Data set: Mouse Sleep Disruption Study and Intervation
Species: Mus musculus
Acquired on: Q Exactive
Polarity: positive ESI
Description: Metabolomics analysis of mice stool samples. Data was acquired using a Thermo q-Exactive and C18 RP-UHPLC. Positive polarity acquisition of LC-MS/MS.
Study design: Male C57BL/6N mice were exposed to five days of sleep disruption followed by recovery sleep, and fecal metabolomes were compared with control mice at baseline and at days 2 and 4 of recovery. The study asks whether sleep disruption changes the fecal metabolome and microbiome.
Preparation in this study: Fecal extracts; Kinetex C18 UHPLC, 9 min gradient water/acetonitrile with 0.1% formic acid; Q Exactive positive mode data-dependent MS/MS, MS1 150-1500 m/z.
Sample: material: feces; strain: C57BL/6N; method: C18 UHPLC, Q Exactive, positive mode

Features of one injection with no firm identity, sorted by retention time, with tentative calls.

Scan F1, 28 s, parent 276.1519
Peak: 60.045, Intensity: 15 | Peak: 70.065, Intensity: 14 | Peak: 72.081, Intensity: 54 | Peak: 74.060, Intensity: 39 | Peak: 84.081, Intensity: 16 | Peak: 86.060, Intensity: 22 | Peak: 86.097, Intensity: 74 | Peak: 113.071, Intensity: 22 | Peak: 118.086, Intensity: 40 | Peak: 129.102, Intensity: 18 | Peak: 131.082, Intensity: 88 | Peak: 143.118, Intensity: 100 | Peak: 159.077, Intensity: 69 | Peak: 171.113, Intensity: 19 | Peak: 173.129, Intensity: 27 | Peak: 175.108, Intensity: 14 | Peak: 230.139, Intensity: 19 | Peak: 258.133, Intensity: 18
Low-mass fragments fit 118.086 C5H12NO2+, 86.097 C5H12N+, 84.081 C5H10N+, 74.060 C3H8NO+, 72.081 C4H10N+, 70.065 C4H8N+, 60.045 C2H6NO+. Commonly read as 86.097 (leucine or isoleucine immonium), 84.081 (lysine or pipecolate immonium), though other structures fit.

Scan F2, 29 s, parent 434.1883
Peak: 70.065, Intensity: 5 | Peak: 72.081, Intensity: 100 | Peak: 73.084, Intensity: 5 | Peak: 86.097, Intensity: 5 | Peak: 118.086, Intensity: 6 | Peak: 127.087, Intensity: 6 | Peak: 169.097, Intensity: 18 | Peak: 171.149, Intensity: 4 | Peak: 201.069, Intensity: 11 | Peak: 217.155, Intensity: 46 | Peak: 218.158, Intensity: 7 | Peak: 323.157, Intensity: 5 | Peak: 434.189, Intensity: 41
C17H32N5O4S2+; most likely C17H31N5O4S2 as [M+H]+. No structure assigned. This scan alone may not settle the call. (p = 0.79).
Peak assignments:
- 434.189: C17H32N5O4S2+ precursor
- 323.157: C12H27N4O2S2+ loss of C5H5NO2
- 217.155: C10H21N2O3+
- 169.097: C8H13N2O2+
- 127.087: C6H11N2O+
- 118.086: C5H12NO2+
- 86.097: C5H12N+
- 72.081: C4H10N+
- 70.065: C4H8N+

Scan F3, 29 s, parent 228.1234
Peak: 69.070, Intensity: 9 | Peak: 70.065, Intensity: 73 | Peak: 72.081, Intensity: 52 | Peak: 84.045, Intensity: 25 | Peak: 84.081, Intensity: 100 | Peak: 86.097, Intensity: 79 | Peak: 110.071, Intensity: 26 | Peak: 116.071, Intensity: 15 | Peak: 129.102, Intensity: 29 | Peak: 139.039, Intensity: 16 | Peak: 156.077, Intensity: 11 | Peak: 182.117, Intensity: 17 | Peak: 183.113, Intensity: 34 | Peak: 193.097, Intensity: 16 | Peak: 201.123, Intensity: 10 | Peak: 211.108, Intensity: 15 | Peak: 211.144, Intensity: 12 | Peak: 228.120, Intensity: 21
Tentative composition C11H18NO4+. (p = 0.59).
Peak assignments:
- 182.117: C10H16NO2+ loss of CH2O2
- 139.039: C7H7O3+ loss of C4H11NO
- 116.071: C5H10NO2+ loss of C6H8O2
- 86.097: C5H12N+ loss of C6H6O4
- 84.081: C5H10N+ loss of C6H8O4
- 84.045: C4H6NO+ loss of C7H12O3
- 72.081: C4H10N+ loss of C7H8O4
- 70.065: C4H8N+ loss of C7H10O4
- 69.070: C5H9+ loss of C6H9NO4

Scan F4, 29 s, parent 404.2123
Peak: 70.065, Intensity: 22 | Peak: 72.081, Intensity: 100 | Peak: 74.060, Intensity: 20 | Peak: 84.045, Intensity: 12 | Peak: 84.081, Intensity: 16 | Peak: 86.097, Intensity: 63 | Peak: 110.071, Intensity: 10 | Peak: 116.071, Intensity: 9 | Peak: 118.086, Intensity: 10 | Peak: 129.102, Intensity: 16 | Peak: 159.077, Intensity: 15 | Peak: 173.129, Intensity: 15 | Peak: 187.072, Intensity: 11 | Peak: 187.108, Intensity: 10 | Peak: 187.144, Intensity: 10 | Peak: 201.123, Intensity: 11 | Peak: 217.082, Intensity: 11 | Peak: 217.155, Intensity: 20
Low-mass fragments fit 159.077 C6H11N2O3+, 118.086 C5H12NO2+, 116.071 C5H10NO2+, 86.097 C5H12N+, 84.081 C5H10N+, 84.045 C4H6NO+, 74.060 C3H8NO+, 72.081 C4H10N+, 70.065 C4H8N+. Commonly read as 86.097 (leucine or isoleucine immonium), 84.081 (lysine or pipecolate immonium), 70.065 (proline immonium), though other structures fit.

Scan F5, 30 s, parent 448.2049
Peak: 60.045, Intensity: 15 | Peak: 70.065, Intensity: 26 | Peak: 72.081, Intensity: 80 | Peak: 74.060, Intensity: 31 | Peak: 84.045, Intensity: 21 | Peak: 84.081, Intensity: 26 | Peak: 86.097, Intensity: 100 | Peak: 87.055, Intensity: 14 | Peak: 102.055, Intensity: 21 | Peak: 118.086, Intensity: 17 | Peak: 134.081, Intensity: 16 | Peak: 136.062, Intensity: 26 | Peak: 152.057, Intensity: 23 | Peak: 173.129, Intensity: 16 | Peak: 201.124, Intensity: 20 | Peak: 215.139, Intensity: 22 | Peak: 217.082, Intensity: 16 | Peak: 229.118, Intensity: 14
Low-mass fragments fit 134.081 C5H12NO3+, 118.086 C5H12NO2+, 102.055 C4H8NO2+, 87.055 C3H7N2O+, 86.097 C5H12N+, 84.081 C5H10N+, 84.045 C4H6NO+, 74.060 C3H8NO+, 72.081 C4H10N+, 70.065 C4H8N+, 60.045 C2H6NO+. Commonly read as 86.097 (leucine or isoleucine immonium), 84.081 (lysine or pipecolate immonium), 84.045 (glutamate or glutamine fragment), though other structures fit.

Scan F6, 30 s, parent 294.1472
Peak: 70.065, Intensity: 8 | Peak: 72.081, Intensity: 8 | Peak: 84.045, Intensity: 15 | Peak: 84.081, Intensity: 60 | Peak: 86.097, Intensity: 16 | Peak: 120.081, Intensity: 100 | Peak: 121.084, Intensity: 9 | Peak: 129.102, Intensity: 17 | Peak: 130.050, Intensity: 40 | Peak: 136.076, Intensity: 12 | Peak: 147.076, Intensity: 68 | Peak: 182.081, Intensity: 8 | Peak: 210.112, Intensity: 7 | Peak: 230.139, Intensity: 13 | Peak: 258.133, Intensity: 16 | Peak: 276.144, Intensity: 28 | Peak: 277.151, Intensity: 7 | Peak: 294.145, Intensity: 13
C14H20N3O4+; most likely C14H19N3O4 as [M+H]+. No structure assigned. (p = 0.75).
Peak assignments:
- 294.145: C14H20N3O4+ precursor
- 210.112: C11H16NO3+ loss of C3H4N2O
- 182.081: C9H12NO3+ loss of C5H8N2O
- 147.076: C5H11N2O3+ loss of C9H9NO
- 136.076: C8H10NO+ loss of C6H10N2O3
- 130.050: C5H8NO3+ loss of C9H12N2O
- 129.102: C6H13N2O+ loss of C8H7NO3
- 86.097: C5H12N+
- 84.081: C5H10N+
- 84.045: C4H6NO+
- 72.081: C4H10N+
- 70.065: C4H8N+

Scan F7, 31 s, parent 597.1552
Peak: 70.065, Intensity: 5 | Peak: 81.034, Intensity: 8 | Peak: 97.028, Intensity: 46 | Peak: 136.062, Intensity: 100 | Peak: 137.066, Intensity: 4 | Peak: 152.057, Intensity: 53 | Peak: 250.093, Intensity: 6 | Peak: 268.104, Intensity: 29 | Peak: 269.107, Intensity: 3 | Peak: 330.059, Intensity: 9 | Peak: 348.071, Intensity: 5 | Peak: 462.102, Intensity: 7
Tentatively Nc1ncnc2c1ncn2C1OC(COP(=O)(O)OC2C(CO)OC(n3cnc4c(N)ncnc43)C2O)C(O)C1O or a related isomer (C20H25N10O10P, [M+H]+). (p = 0.52).
Chance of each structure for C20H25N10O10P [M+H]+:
- Nc1ncnc2c1ncn2C1OC(COP(=O)(O)OC2C(CO)OC(n3cnc4c(N)ncnc43)C2O)C(O)C1O 32%
- Nc1ncnc2c1ncn2C1OC(COP(=O)(O)OC2C(O)C(CO)OC2n2cnc3c(N)ncnc32)C(O)C1O 10%
- Nc1ncnc2c1ncn2C1OC(COP(=O)(O)OCC2OC(n3cnc4c(N)ncnc43)C(O)C2O)C(O)C1O 4%
- COC1OC(n2cnc3c(N)ncnc32)C(O)C1OP(=O)(O)OCC1OC(n2cnc3c(N)ncnc32)C(O)C1O 4%
- other 50%
Peak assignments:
- 152.057: C5H6N5O+
- 136.062: C5H6N5+
- 97.028: C5H5O2+
- 81.034: C5H5O+
- 70.065: C4H8N+

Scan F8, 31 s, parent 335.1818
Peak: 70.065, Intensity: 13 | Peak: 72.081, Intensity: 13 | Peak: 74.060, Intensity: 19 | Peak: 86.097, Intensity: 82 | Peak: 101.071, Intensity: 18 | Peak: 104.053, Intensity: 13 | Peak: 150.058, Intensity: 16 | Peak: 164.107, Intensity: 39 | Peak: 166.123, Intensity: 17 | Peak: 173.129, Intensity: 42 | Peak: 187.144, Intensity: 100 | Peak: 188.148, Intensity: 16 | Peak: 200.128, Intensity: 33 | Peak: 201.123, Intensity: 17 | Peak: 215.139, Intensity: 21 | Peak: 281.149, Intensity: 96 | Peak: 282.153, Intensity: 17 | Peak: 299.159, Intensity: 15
Ranked ion formulas (unconfirmed): C14H27N2O7+ (score 0.84, explains 85%). The first would be C14H26N2O7 as [M+H]+. Under C14H27N2O7+: peaks explained: 299.159 C14H23N2O5+, 281.149 C14H21N2O4+, 215.139 C10H19N2O3+, 201.123 C9H17N2O3+, 200.128 C10H18NO3+, 187.144 C9H19N2O2+, 173.129 C8H17N2O2+, 166.123 C10H16NO+, 164.107 C10H14NO+, 101.071 C4H9N2O+, 86.097 C5H12N+, 74.060 C3H8NO+, 72.081 C4H10N+, 70.065 C4H8N+. Losses from the precursor: 3 H2O to 281.149, C6H10O5 to 173.129.

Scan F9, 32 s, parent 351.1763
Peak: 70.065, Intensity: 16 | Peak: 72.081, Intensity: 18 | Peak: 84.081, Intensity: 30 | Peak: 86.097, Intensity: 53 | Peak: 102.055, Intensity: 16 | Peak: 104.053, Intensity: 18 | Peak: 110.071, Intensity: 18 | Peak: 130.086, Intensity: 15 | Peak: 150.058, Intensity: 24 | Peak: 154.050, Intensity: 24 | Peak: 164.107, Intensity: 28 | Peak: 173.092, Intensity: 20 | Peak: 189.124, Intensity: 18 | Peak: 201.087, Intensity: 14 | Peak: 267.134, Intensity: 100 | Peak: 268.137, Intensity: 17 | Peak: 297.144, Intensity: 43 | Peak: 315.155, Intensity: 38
C14H27N2O8+; most likely C14H26N2O8 as [M+H]+. No structure assigned. This scan alone may not settle the call. (p = 0.84).
Peak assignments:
- 315.155: C14H23N2O6+ loss of 2 H2O
- 297.144: C14H21N2O5+ loss of 3 H2O
- 267.134: C13H19N2O4+ loss of CH8O4
- 201.087: C8H13N2O4+ loss of C6H14O4
- 189.124: C8H17N2O3+ loss of C6H10O5
- 173.092: C7H13N2O3+ loss of C7H14O5
- 164.107: C10H14NO+ loss of C4H13NO7
- 154.050: C7H8NO3+ loss of C7H19NO5
- 130.086: C6H12NO2+
- 102.055: C4H8NO2+
- 86.097: C5H12N+
- 84.081: C5H10N+
- 72.081: C4H10N+
- 70.065: C4H8N+

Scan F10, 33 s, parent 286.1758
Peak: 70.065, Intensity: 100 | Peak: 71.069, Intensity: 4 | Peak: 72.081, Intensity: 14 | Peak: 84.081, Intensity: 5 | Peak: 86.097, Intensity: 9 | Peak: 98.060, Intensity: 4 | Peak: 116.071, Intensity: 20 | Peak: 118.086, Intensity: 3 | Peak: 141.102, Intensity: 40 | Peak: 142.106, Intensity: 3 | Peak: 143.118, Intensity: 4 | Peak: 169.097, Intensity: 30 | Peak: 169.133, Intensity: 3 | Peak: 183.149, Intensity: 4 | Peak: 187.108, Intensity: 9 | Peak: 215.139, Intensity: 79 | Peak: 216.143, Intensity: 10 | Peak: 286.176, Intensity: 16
Tentatively Ala-Pro-Val, CC(N)C(=O)N1CCCC1C(=O)NC(C(=O)O)C(C)C or a related isomer (C13H23N3O4, [M+H]+). (p = 0.64).
Chance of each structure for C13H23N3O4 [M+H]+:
- Ala-Pro-Val, CC(N)C(=O)N1CCCC1C(=O)NC(C(=O)O)C(C)C 64%
- other 36%
Peak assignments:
- 286.176: C13H24N3O4+ precursor
- 215.139: C10H19N2O3+ loss of C3H5NO
- 187.108: C8H15N2O3+ loss of C5H9NO
- 169.097: C8H13N2O2+ loss of C5H11NO2
- 141.102: C7H13N2O+ loss of C6H11NO3
- 116.071: C5H10NO2+ loss of C8H14N2O2
- 98.060: C5H8NO+ loss of C8H16N2O3
- 86.097: C5H12N+
- 84.081: C5H10N+
- 72.081: C4H10N+
- 70.065: C4H8N+

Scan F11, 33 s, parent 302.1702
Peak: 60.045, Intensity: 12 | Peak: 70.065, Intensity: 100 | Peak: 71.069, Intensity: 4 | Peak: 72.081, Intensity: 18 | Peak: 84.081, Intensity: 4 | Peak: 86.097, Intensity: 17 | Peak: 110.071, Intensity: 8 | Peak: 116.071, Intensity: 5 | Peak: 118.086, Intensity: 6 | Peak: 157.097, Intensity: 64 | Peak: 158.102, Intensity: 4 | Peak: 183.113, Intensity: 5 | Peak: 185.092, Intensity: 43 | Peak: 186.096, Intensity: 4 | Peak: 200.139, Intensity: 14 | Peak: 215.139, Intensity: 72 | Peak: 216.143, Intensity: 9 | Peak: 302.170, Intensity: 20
[M+H]+ of C13H23N3O5; probably Ser-Pro-Val, CC(C)C(NC(=O)C1CCCN1C(=O)C(N)CO)C(=O)O or a near isomer. (p = 0.71).
Chance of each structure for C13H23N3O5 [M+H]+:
- Ser-Pro-Val, CC(C)C(NC(=O)C1CCCN1C(=O)C(N)CO)C(=O)O 71%
- other 29%
Peak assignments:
- 302.170: C13H24N3O5+ precursor
- 215.139: C10H19N2O3+ loss of C3H5NO2
- 200.139: C9H18N3O2+ loss of C4H6O3
- 185.092: C8H13N2O3+ loss of C5H11NO2
- 183.113: C9H15N2O2+ loss of C4H9NO3
- 157.097: C7H13N2O2+ loss of C6H11NO3
- 118.086: C5H12NO2+ loss of C8H12N2O3
- 116.071: C5H10NO2+ loss of C8H14N2O3
- 110.071: C5H8N3+ loss of C8H16O5
- 86.097: C5H12N+
- 72.081: C4H10N+
- 70.065: C4H8N+
- 60.045: C2H6NO+

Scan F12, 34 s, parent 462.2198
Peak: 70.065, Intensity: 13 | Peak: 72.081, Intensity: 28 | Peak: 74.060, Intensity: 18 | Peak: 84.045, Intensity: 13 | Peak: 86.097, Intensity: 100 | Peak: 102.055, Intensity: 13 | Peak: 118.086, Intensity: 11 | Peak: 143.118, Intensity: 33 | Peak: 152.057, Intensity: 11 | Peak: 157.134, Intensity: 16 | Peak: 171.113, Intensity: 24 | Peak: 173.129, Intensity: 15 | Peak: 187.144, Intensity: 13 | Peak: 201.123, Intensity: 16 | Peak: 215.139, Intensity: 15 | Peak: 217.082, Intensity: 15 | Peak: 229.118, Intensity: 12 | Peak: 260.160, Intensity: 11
Tentative composition C18H32N5O9+. This scan alone may not settle the call. (p = 0.69).
Peak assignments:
- 260.160: C11H22N3O4+
- 229.118: C10H17N2O4+
- 217.082: C8H13N2O5+
- 215.139: C10H19N2O3+
- 201.123: C9H17N2O3+
- 187.144: C9H19N2O2+
- 173.129: C8H17N2O2+
- 171.113: C8H15N2O2+
- 157.134: C8H17N2O+
- 152.057: C5H6N5O+
- 143.118: C7H15N2O+
- 118.086: C5H12NO2+
- 102.055: C4H8NO2+
- 86.097: C5H12N+
- 84.045: C4H6NO+
- 74.060: C3H8NO+
- 72.081: C4H10N+
- 70.065: C4H8N+

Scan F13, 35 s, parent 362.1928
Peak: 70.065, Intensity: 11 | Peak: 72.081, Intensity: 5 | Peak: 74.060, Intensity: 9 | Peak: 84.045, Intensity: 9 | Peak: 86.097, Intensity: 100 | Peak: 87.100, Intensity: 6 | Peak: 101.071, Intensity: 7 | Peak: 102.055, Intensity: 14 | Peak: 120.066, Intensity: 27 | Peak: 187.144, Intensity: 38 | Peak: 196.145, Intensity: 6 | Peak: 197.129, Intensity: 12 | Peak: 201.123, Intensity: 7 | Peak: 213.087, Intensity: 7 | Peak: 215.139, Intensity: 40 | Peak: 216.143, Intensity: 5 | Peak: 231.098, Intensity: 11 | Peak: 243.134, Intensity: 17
Tentatively Leu-Thr-Glu, CC(C)CC(N)C(=O)NC(C(=O)NC(CCC(=O)O)C(=O)O)C(C)O or a related isomer (C15H27N3O7, [M+H]+). (p = 0.51).
Chance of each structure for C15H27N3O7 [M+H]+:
- Leu-Glu-Thr, CC(C)CC(N)C(=O)NC(CCC(=O)O)C(=O)NC(C(=O)O)C(C)O 9%
- Ile-Glu-Thr, CCC(C)C(N)C(=O)NC(CCC(=O)O)C(=O)NC(C(=O)O)C(C)O 5%
- Leu-Thr-Glu, CC(C)CC(N)C(=O)NC(C(=O)NC(CCC(=O)O)C(=O)O)C(C)O 4%
- other 82%
Peak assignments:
- 243.134: C11H19N2O4+ loss of C4H9NO3
- 231.098: C9H15N2O5+ loss of C6H13NO2
- 215.139: C10H19N2O3+ loss of C5H9NO4
- 213.087: C9H13N2O4+ loss of C6H15NO3
- 201.123: C9H17N2O3+ loss of C6H11NO4
- 197.129: C10H17N2O2+ loss of C5H11NO5
- 196.145: C10H18N3O+ loss of C5H10O6
- 187.144: C9H19N2O2+ loss of C6H9NO5
- 102.055: C4H8NO2+
- 101.071: C4H9N2O+
- 86.097: C5H12N+
- 84.045: C4H6NO+
- 74.060: C3H8NO+
- 72.081: C4H10N+
- 70.065: C4H8N+

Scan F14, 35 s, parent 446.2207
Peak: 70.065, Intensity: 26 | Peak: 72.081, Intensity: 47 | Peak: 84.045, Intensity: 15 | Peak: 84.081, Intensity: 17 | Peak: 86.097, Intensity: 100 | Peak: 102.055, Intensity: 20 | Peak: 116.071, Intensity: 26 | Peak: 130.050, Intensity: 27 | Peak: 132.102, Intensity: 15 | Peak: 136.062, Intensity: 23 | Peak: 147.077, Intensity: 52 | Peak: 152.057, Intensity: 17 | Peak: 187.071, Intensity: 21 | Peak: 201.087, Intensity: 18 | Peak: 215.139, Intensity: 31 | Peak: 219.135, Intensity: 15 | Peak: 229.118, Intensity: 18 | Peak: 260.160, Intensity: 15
C18H32N5O8+; most likely C18H31N5O8 as [M+H]+. No structure assigned. (p = 0.76).
Peak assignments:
- 260.160: C11H22N3O4+ loss of C7H10N2O4
- 229.118: C10H17N2O4+
- 219.135: C9H19N2O4+
- 215.139: C10H19N2O3+
- 201.087: C8H13N2O4+
- 187.071: C7H11N2O4+
- 152.057: C5H6N5O+
- 147.077: C5H11N2O3+
- 136.062: C5H6N5+
- 132.102: C6H14NO2+
- 130.050: C5H8NO3+
- 116.071: C5H10NO2+
- 102.055: C4H8NO2+
- 86.097: C5H12N+
- 84.081: C5H10N+
- 84.045: C4H6NO+
- 72.081: C4H10N+
- 70.065: C4H8N+

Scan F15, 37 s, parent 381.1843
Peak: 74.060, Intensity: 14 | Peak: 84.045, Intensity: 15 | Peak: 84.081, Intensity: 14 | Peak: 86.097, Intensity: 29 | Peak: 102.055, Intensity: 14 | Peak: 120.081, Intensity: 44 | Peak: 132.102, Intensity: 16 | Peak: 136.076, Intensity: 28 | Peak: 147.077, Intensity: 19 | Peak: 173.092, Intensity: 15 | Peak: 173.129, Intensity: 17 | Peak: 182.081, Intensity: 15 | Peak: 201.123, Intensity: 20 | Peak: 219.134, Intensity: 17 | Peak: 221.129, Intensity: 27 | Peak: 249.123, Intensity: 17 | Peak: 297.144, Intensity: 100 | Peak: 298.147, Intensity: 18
Tentative composition C15H29N2O9+. This scan alone may not settle the call. (p = 0.69).
Peak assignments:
- 297.144: C14H21N2O5+ loss of CH8O4
- 249.123: C13H17N2O3+ loss of C2H12O6
- 221.129: C12H17N2O2+ loss of C3H12O7
- 219.134: C9H19N2O4+ loss of C6H10O5
- 201.123: C9H17N2O3+ loss of C6H12O6
- 182.081: C9H12NO3+ loss of C6H17NO6
- 173.129: C8H17N2O2+
- 173.092: C7H13N2O3+
- 147.077: C5H11N2O3+
- 136.076: C8H10NO+
- 132.102: C6H14NO2+
- 102.055: C4H8NO2+
- 86.097: C5H12N+
- 84.081: C5H10N+
- 84.045: C4H6NO+
- 74.060: C3H8NO+

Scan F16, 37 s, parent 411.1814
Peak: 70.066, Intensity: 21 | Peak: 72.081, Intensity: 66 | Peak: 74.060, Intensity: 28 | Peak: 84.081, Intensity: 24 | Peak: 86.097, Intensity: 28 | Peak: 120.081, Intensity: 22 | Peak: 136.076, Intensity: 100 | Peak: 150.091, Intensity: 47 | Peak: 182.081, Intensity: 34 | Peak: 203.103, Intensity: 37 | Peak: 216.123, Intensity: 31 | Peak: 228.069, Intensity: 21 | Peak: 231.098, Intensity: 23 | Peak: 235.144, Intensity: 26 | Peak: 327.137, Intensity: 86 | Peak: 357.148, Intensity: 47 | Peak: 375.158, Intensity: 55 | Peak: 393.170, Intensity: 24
Losses from the precursor: H2O to 393.170. Low-mass fragments fit 86.097 C5H12N+, 84.081 C5H10N+, 74.060 C3H8NO+, 72.081 C4H10N+, 70.066 C4H8N+. Commonly read as 86.097 (leucine or isoleucine immonium), 84.081 (lysine or pipecolate immonium), 70.066 (proline immonium), though other structures fit.

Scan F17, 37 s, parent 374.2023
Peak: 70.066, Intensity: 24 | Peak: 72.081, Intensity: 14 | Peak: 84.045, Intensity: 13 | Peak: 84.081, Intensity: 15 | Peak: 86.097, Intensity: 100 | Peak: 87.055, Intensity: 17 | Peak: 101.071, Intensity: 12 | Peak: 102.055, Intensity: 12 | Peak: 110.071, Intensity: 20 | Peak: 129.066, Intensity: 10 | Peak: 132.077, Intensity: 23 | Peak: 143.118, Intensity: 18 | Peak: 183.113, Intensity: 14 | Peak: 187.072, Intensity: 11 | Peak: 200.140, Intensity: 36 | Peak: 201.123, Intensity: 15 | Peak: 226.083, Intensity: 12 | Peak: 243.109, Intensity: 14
C15H28N5O6+; most likely C15H27N5O6 as [M+H]+. No structure assigned. This scan alone may not settle the call. (p = 0.75).
Peak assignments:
- 243.109: C9H15N4O4+ loss of C6H13NO2
- 226.083: C9H12N3O4+ loss of C6H16N2O2
- 201.123: C9H17N2O3+ loss of C6H11N3O3
- 200.140: C9H18N3O2+ loss of C6H10N2O4
- 187.072: C7H11N2O4+ loss of C8H17N3O2
- 183.113: C9H15N2O2+ loss of C6H13N3O4
- 143.118: C7H15N2O+
- 132.077: C4H10N3O2+
- 129.066: C5H9N2O2+
- 110.071: C5H8N3+
- 102.055: C4H8NO2+
- 101.071: C4H9N2O+
- 87.055: C3H7N2O+
- 86.097: C5H12N+
- 84.081: C5H10N+
- 84.045: C4H6NO+
- 72.081: C4H10N+
- 70.066: C4H8N+

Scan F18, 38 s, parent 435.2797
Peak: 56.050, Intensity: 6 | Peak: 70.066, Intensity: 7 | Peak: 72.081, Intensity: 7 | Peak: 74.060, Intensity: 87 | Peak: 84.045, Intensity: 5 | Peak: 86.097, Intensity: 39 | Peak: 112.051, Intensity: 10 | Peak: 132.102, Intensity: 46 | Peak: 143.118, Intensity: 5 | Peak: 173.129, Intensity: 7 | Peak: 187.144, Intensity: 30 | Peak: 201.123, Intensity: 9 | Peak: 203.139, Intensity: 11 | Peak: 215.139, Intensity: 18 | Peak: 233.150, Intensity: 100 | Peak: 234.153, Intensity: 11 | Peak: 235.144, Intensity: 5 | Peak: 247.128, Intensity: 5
Low-mass fragments fit 86.097 C5H12N+, 84.045 C4H6NO+, 74.060 C3H8NO+, 72.081 C4H10N+, 70.066 C4H8N+, 56.050 C3H6N+. Commonly read as 86.097 (leucine or isoleucine immonium), though other structures fit.

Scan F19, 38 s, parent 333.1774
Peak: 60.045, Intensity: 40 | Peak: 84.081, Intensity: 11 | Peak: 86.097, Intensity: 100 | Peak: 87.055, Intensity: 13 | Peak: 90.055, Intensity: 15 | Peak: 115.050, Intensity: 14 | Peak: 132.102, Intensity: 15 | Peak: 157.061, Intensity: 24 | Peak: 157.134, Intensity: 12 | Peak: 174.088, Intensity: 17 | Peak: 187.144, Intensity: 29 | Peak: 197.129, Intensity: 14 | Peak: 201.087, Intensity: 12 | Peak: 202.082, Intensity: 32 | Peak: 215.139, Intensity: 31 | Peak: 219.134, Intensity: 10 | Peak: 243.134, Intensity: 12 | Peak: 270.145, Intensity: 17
Tentatively Leu-Asn-Ser, CC(C)CC(N)C(=O)NC(CC(N)=O)C(=O)NC(CO)C(=O)O or a related isomer (C13H24N4O6, [M+H]+). (p = 0.51).
Peak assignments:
- 270.145: C12H20N3O4+ loss of CH5NO2
- 243.134: C11H19N2O4+ loss of C2H6N2O2
- 219.134: C9H19N2O4+ loss of C4H6N2O2
- 215.139: C10H19N2O3+ loss of C3H6N2O3
- 202.082: C7H12N3O4+ loss of C6H13NO2
- 201.087: C8H13N2O4+ loss of C5H12N2O2
- 197.129: C10H17N2O2+ loss of C3H8N2O4
- 187.144: C9H19N2O2+ loss of C4H6N2O4
- 174.088: C6H12N3O3+ loss of C7H13NO3
- 157.134: C8H17N2O+ loss of C5H8N2O5
- 157.061: C6H9N2O3+ loss of C7H16N2O3
- 132.102: C6H14NO2+
- 115.050: C4H7N2O2+
- 90.055: C3H8NO2+
- 87.055: C3H7N2O+
- 86.097: C5H12N+
- 84.081: C5H10N+
- 60.045: C2H6NO+

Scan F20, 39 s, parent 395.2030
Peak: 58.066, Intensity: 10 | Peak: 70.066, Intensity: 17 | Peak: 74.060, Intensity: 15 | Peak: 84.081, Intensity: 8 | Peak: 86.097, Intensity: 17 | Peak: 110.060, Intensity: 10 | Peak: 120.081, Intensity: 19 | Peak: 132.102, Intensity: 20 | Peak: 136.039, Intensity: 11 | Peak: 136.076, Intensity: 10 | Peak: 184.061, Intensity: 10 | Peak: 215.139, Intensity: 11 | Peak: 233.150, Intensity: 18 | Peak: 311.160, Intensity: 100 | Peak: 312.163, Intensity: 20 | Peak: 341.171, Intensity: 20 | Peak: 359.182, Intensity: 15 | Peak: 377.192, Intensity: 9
C16H31N2O9+; most likely C16H30N2O9 as [M+H]+. No structure assigned. Class: Carboxylic acids and derivatives. (p = 0.85).
Peak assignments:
- 377.192: C16H29N2O8+ loss of H2O
- 359.182: C16H27N2O7+ loss of 2 H2O
- 341.171: C16H25N2O6+ loss of 3 H2O
- 311.160: C15H23N2O5+ loss of CH8O4
- 233.150: C10H21N2O4+ loss of C6H10O5
- 215.139: C10H19N2O3+ loss of C6H12O6
- 184.061: C8H10NO4+
- 136.076: C8H10NO+
- 136.039: C7H6NO2+
- 132.102: C6H14NO2+
- 110.060: C6H8NO+
- 86.097: C5H12N+
- 84.081: C5H10N+
- 74.060: C3H8NO+
- 70.066: C4H8N+
- 58.066: C3H8N+

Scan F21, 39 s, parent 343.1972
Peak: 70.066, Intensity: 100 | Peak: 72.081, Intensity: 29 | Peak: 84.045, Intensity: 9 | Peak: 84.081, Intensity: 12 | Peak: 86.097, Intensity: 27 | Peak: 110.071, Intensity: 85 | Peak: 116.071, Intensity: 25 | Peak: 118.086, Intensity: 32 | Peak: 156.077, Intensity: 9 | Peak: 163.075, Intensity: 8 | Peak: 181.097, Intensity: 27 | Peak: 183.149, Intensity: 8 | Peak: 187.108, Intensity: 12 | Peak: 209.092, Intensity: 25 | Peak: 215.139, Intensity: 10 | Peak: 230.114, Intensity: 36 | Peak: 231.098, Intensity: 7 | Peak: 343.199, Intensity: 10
C15H27N4O5+; most likely C15H26N4O5 as [M+H]+. No structure assigned. This scan alone may not settle the call. (p = 0.92).
Peak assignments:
- 343.199: C15H27N4O5+ precursor
- 231.098: C9H15N2O5+ loss of C6H12N2
- 230.114: C9H16N3O4+ loss of C6H11NO
- 215.139: C10H19N2O3+ loss of C5H8N2O2
- 209.092: C10H13N2O3+ loss of C5H14N2O2
- 187.108: C8H15N2O3+ loss of C7H12N2O2
- 183.149: C10H19N2O+ loss of C5H8N2O4
- 181.097: C9H13N2O2+ loss of C6H14N2O3
- 163.075: C10H11O2+ loss of C5H16N4O3
- 156.077: C6H10N3O2+ loss of C9H17NO3
- 118.086: C5H12NO2+
- 116.071: C5H10NO2+
- 110.071: C5H8N3+
- 86.097: C5H12N+
- 84.081: C5H10N+
- 84.045: C4H6NO+
- 72.081: C4H10N+
- 70.066: C4H8N+

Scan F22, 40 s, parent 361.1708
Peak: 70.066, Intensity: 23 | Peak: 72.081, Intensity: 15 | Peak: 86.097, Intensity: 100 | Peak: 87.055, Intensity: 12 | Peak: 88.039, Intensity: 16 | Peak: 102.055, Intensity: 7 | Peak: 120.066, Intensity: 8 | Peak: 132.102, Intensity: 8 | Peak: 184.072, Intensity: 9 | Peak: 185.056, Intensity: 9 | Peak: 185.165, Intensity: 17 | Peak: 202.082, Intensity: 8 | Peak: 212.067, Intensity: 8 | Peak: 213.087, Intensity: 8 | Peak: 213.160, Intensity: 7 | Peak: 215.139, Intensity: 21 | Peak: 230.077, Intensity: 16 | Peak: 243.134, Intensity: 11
Tentatively Asn-Asp-Ile, CCC(C)C(NC(=O)C(CC(=O)O)NC(=O)C(N)CC(N)=O)C(=O)O or a related isomer (C14H24N4O7, [M+H]+). (p = 0.52).
Chance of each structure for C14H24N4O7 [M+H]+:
- Asn-Asp-Ile, CCC(C)C(NC(=O)C(CC(=O)O)NC(=O)C(N)CC(N)=O)C(=O)O 31%
- Asn-Asp-Leu, CC(C)CC(NC(=O)C(CC(=O)O)NC(=O)C(N)CC(N)=O)C(=O)O 6%
- other 63%
Peak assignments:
- 243.134: C11H19N2O4+ loss of C3H6N2O3
- 230.077: C8H12N3O5+ loss of C6H13NO2
- 215.139: C10H19N2O3+ loss of C4H6N2O4
- 213.160: C11H21N2O2+ loss of C3H4N2O5
- 213.087: C9H13N2O4+ loss of C5H12N2O3
- 212.067: C8H10N3O4+ loss of C6H15NO3
- 202.082: C7H12N3O4+ loss of C7H13NO3
- 185.165: C10H21N2O+ loss of C4H4N2O6
- 185.056: C7H9N2O4+ loss of C7H16N2O3
- 184.072: C7H10N3O3+ loss of C7H15NO4
- 132.102: C6H14NO2+
- 102.055: C4H8NO2+
- 88.039: C3H6NO2+
- 87.055: C3H7N2O+
- 86.097: C5H12N+
- 72.081: C4H10N+
- 70.066: C4H8N+

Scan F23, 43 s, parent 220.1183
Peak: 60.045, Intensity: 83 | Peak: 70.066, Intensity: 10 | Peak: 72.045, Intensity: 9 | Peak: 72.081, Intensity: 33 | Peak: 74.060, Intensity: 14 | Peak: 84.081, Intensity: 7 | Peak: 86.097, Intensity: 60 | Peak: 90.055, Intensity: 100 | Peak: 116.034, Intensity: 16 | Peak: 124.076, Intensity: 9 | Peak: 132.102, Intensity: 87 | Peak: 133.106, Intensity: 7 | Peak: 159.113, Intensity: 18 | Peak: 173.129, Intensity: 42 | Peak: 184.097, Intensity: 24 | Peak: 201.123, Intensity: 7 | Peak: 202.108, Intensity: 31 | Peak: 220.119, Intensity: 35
[M+H]+ of C9H17NO5, probably pantothenic acid, CC(C)(CO)C(O)C(=O)NCCC(=O)O. (p = 0.81).
Chance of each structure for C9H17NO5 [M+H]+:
- pantothenic acid, CC(C)(CO)C(O)C(=O)NCCC(=O)O 81%
- other 19%
Peak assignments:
- 220.119: C9H18NO5+ precursor
- 202.108: C9H16NO4+ loss of H2O
- 184.097: C9H14NO3+ loss of 2 H2O
- 132.102: C6H14NO2+ loss of C3H4O3
- 124.076: C7H10NO+ loss of C2H8O4
- 116.034: C4H6NO3+ from *C(=O)NCCC(=O)O
- 90.055: C3H8NO2+ loss of C6H10O3
- 86.097: C5H12N+ loss of C4H6O5
- 84.081: C5H10N+ loss of C4H8O5
- 74.060: C3H8NO+ loss of C6H10O4
- 72.081: C4H10N+ loss of C5H8O5
- 72.045: C3H6NO+ loss of C6H12O4
- 70.066: C4H8N+ loss of C5H10O5
- 60.045: C2H6NO+ loss of C7H12O4

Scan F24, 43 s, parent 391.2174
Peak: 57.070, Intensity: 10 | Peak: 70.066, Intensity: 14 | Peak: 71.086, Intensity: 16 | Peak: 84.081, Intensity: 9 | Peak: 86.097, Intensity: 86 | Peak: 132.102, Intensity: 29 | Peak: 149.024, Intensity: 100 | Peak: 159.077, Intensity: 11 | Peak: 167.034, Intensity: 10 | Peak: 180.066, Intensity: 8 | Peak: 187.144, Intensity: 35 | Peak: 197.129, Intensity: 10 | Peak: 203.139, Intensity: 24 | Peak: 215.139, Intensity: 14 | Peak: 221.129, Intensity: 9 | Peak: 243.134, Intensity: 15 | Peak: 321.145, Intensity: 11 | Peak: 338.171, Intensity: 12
Low-mass fragments fit 86.097 C5H12N+, 84.081 C5H10N+, 71.086 C5H11+, 70.066 C4H8N+, 57.070 C4H9+. Commonly read as 86.097 (leucine or isoleucine immonium), though other structures fit.

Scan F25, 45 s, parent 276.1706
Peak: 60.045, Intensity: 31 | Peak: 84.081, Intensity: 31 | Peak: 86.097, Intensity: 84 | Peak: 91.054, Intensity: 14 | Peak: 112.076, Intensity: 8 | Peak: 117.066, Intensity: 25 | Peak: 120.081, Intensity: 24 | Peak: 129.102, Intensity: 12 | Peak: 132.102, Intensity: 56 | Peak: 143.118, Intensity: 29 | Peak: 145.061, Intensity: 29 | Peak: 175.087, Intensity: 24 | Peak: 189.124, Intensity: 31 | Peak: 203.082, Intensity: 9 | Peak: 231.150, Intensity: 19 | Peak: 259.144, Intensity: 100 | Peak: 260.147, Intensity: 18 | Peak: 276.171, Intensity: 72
Tentative composition C15H22N3O2+. (p = 0.79).
Peak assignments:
- 276.171: C15H22N3O2+ precursor
- 259.144: C15H19N2O2+ loss of NH3
- 231.150: C14H19N2O+ loss of CH3NO
- 203.082: C11H11N2O2+ loss of C4H11N
- 175.087: C10H11N2O+ loss of C5H11NO
- 143.118: C7H15N2O+ loss of C8H7NO
- 132.102: C6H14NO2+ loss of C9H8N2
- 129.102: C6H13N2O+ loss of C9H9NO
- 117.066: C4H9N2O2+ loss of C11H13N
- 112.076: C6H10NO+ loss of C9H12N2O
- 91.054: C7H7+ loss of C8H15N3O2
- 86.097: C5H12N+ loss of C10H10N2O2
- 84.081: C5H10N+ loss of C10H12N2O2
- 60.045: C2H6NO+
